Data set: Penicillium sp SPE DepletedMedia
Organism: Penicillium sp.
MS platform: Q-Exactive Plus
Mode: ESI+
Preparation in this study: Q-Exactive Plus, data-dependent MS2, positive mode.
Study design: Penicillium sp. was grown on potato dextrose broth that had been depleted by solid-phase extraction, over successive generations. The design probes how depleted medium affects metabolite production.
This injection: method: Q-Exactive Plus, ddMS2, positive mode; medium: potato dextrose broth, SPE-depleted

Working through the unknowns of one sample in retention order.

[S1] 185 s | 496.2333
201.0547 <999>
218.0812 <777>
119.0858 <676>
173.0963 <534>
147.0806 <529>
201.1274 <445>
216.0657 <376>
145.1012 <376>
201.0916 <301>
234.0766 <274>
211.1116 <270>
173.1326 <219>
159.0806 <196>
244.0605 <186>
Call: Fragments with one fitting formula: 173.1326 C13H17+, 173.0963 C12H13O+, 159.0806 C11H11O+, 147.0806 C10H11O+, 119.0858 C9H11+.

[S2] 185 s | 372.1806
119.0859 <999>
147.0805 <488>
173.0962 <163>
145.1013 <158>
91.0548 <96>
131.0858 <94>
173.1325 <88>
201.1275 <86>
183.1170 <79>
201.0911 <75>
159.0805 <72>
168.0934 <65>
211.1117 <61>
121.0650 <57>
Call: Fragments with one fitting formula: 173.0962 C12H13O+, 147.0805 C10H11O+, 145.1013 C11H13+, 131.0858 C10H11+, 121.0650 C8H9O+, 119.0859 C9H11+, 91.0548 C7H7+.

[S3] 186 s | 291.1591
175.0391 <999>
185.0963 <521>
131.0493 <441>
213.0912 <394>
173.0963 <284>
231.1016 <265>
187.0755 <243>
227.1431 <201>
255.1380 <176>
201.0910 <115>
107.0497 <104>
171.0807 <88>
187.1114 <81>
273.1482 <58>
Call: Fragments with one fitting formula: 173.0963 C12H13O+, 171.0807 C12H11O+, 131.0493 C9H7O+, 107.0497 C7H7O+.

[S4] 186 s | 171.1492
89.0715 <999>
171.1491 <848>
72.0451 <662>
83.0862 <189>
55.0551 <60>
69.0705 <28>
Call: Fragments with one fitting formula: 89.0715 C3H9N2O+, 83.0862 C6H11+, 72.0451 C3H6NO+.

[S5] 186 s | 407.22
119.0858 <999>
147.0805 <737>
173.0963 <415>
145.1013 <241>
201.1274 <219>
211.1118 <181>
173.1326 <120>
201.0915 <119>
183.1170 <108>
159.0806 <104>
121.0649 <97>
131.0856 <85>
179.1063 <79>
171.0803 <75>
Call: Fragments with one fitting formula: 173.1326 C13H17+, 173.0963 C12H13O+, 159.0806 C11H11O+, 147.0805 C10H11O+, 145.1013 C11H13+, 131.0856 C10H11+, 121.0649 C8H9O+, 119.0858 C9H11+.

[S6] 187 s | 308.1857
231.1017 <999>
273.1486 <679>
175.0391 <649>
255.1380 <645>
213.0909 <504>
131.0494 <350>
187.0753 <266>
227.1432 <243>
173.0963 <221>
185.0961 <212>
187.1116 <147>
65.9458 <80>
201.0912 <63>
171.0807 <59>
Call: Fragments with one fitting formula: 173.0963 C12H13O+, 131.0494 C9H7O+.

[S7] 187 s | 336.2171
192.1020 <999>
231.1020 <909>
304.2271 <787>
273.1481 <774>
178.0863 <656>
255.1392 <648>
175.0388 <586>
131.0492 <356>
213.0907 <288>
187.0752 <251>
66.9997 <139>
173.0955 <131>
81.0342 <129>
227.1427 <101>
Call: Fragments with one fitting formula: 131.0492 C9H7O+, 81.0342 C5H5O+.

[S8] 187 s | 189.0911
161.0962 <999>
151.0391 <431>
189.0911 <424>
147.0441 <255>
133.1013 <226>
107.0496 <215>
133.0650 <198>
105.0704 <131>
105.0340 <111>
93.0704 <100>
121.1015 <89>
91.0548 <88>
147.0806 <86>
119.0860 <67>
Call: Fragments with one fitting formula: 147.0806 C10H11O+, 133.1013 C10H13+, 133.0650 C9H9O+, 119.0860 C9H11+, 107.0496 C7H7O+, 105.0704 C8H9+, 93.0704 C7H9+, 91.0548 C7H7+.

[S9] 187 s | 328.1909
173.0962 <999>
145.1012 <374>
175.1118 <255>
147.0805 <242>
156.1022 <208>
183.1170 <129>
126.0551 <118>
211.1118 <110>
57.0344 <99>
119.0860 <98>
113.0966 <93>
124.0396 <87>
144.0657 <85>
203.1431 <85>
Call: Fragments with one fitting formula: 156.1022 C8H14NO2+, 145.1012 C11H13+, 144.0657 C6H10NO3+, 126.0551 C6H8NO2+, 124.0396 C6H6NO2+, 119.0860 C9H11+, 113.0966 C7H13O+.

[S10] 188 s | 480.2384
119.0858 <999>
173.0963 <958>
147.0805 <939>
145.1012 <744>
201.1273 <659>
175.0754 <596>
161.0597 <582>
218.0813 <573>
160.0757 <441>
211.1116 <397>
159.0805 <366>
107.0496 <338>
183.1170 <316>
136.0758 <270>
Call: Fragments with one fitting formula: 173.0963 C12H13O+, 147.0805 C10H11O+, 136.0758 C8H10NO+, 119.0858 C9H11+, 107.0496 C7H7O+.

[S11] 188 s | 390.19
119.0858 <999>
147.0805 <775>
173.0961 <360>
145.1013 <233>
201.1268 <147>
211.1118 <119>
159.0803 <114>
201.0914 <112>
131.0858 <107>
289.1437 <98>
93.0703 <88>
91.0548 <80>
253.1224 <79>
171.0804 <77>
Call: Fragments with one fitting formula: 147.0805 C10H11O+, 145.1013 C11H13+, 131.0858 C10H11+, 119.0858 C9H11+, 93.0703 C7H9+, 91.0548 C7H7+.

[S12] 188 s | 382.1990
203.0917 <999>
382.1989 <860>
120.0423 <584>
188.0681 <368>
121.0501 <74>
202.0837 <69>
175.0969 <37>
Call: Fragments with one fitting formula: 121.0501 C4H9O4+.

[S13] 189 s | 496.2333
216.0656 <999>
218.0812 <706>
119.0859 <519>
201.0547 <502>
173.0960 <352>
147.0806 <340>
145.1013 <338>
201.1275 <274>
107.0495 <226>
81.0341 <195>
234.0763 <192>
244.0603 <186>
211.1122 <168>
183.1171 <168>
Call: Fragments with one fitting formula: 147.0806 C10H11O+, 145.1013 C11H13+, 119.0859 C9H11+, 107.0495 C7H7O+, 81.0341 C5H5O+.

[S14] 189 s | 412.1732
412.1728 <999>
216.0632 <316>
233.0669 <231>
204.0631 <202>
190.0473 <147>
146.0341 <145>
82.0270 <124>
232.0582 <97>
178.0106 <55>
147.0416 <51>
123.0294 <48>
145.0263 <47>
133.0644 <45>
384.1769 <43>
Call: No annotation.

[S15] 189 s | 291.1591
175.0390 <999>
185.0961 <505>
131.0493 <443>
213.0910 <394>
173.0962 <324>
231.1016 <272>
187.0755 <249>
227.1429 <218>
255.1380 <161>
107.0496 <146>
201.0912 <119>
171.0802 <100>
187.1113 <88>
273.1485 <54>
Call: Fragments with one fitting formula: 173.0962 C12H13O+, 131.0493 C9H7O+, 107.0496 C7H7O+.

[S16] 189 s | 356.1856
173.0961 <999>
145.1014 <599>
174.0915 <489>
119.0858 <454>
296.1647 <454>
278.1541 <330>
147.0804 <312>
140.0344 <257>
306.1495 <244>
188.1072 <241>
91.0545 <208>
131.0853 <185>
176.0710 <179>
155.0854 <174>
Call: Fragments with one fitting formula: 174.0915 C11H12NO+, 145.1014 C11H13+, 140.0344 C6H6NO3+, 119.0858 C9H11+, 91.0545 C7H7+.

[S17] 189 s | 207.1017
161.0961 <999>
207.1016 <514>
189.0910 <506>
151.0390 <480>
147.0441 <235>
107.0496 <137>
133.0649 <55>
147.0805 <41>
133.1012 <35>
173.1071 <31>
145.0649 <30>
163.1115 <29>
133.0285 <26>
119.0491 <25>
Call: Fragments with one fitting formula: 151.0390 C8H7O3+, 133.0649 C9H9O+, 107.0496 C7H7O+.

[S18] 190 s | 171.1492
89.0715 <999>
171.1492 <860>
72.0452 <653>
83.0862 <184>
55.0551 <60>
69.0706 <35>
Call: Fragments with one fitting formula: 89.0715 C3H9N2O+, 83.0862 C6H11+.

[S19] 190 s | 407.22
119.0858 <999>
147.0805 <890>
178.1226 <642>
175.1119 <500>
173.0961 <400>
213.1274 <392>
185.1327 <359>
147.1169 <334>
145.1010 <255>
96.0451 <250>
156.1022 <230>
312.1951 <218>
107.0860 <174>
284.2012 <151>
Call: Fragments with one fitting formula: 156.1022 C8H14NO2+, 119.0858 C9H11+, 107.0860 C8H11+, 96.0451 C5H6NO+.

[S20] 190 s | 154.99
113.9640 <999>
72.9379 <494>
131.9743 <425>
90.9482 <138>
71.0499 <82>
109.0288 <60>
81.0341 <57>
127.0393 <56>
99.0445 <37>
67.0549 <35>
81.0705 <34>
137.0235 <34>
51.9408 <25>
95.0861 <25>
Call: Reads as inorganic or metal-containing ion.

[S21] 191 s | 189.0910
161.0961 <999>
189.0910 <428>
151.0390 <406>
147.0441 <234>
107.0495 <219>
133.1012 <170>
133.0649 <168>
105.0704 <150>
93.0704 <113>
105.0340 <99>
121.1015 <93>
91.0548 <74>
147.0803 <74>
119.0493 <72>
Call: Fragments with one fitting formula: 133.1012 C10H13+, 133.0649 C9H9O+, 119.0493 C8H7O+, 107.0495 C7H7O+, 105.0704 C8H9+, 93.0704 C7H9+, 91.0548 C7H7+.

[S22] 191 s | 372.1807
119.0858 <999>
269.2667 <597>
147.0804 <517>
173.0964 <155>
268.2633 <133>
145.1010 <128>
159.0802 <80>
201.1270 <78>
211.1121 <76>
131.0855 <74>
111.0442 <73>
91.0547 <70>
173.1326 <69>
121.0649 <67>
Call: Fragments with one fitting formula: 173.1326 C13H17+, 121.0649 C8H9O+, 119.0858 C9H11+, 111.0442 C6H7O2+, 91.0547 C7H7+.

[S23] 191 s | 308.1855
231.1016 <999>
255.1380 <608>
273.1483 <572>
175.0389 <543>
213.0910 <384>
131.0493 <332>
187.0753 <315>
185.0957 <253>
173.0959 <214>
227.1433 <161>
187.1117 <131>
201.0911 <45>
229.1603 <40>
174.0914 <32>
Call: Fragments with one fitting formula: 131.0493 C9H7O+.

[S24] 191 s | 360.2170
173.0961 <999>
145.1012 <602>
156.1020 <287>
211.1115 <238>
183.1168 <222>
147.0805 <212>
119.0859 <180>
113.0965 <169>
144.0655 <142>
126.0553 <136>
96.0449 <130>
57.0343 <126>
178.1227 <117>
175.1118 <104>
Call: Fragments with one fitting formula: 156.1020 C8H14NO2+, 126.0553 C6H8NO2+, 119.0859 C9H11+, 113.0965 C7H13O+, 96.0449 C5H6NO+.

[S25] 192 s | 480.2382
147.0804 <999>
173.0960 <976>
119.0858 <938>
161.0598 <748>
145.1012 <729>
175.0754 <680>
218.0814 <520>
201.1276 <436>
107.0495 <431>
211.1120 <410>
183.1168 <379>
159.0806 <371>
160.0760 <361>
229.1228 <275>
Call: Fragments with one fitting formula: 160.0760 C10H10NO+, 159.0806 C11H11O+, 119.0858 C9H11+, 107.0495 C7H7O+.

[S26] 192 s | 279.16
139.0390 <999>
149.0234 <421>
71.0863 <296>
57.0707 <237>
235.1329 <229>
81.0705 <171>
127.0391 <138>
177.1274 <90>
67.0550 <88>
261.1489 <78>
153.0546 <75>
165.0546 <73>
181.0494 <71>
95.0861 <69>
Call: Fragments with one fitting formula: 149.0234 C8H5O3+, 139.0390 C7H7O3+, 127.0391 C6H7O3+, 95.0861 C7H11+, 81.0705 C6H9+.

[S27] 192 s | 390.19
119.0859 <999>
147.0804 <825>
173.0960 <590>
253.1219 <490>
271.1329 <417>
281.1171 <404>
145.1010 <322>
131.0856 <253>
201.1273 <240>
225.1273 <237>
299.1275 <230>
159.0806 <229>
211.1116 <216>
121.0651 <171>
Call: Fragments with one fitting formula: 159.0806 C11H11O+, 131.0856 C10H11+, 121.0651 C8H9O+, 119.0859 C9H11+.

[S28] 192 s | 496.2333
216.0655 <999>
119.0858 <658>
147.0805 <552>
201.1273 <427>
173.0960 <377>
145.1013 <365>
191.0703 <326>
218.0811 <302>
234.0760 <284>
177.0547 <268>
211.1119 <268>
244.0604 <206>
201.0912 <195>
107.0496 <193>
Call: Fragments with one fitting formula: 145.1013 C11H13+, 119.0858 C9H11+, 107.0496 C7H7O+.

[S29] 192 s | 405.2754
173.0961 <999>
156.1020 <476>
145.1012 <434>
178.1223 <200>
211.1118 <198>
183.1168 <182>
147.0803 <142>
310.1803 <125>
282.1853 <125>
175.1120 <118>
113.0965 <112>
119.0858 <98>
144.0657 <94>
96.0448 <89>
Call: Fragments with one fitting formula: 144.0657 C6H10NO3+, 119.0858 C9H11+, 113.0965 C7H13O+, 96.0448 C5H6NO+.
